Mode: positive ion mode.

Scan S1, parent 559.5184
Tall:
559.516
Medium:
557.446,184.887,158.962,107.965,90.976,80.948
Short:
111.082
Likely inorganic or metal-containing ion. It comes off at 13.0 min.

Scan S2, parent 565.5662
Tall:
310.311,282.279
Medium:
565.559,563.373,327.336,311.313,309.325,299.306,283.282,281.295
[M+H]+ of C36H72N2O2; probably N-[2-(hexadecanoylamino)ethyl]octadecanamide, CCCCCCCCCCCCCCCCCC(=O)NCCNC(=O)CCCCCCCCCCCCCCC or a near isomer. Likely class: Fatty Acyls. It comes off at 13.0 min.
Fragment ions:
281.295 C18H37N2+
282.279 C18H36NO+
299.306 C18H39N2O+
309.325 C20H41N2+
310.311 C20H40NO+
327.336 C20H43N2O+
565.559 C36H73N2O2+ precursor
Structure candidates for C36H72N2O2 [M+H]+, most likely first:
N-[2-(hexadecanoylamino)ethyl]octadecanamide, CCCCCCCCCCCCCCCCCC(=O)NCCNC(=O)CCCCCCCCCCCCCCC: 73%
something else: 27%

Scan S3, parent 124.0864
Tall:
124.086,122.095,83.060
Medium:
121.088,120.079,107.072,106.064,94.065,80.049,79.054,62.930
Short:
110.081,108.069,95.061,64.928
Tentative composition C6H10N3+. It comes off at 13.1 min.

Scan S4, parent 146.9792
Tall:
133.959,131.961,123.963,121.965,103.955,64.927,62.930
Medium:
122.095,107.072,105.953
Likely inorganic or metal-containing ion. It comes off at 13.1 min.

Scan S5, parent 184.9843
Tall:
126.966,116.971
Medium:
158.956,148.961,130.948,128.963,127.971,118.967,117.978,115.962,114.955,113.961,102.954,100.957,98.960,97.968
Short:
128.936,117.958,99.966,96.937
Likely inorganic or metal-containing ion. It comes off at 13.3 min.

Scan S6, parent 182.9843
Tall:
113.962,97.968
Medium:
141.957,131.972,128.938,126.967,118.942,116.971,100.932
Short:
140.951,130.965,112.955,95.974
Likely inorganic or metal-containing ion. It comes off at 13.5 min.

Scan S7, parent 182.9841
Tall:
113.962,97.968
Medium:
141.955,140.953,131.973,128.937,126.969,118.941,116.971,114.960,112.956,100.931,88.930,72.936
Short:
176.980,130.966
Likely inorganic or metal-containing ion. It comes off at 13.8 min.

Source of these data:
Organism or sample type: Homo sapiens
MS platform: maXis
Preparation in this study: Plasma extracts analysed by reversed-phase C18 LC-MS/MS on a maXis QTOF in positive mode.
Material: blood plasma
Method: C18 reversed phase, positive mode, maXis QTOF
Title: ONR - Human-Plasma - QTOF
Tags: human, plasma
Accession: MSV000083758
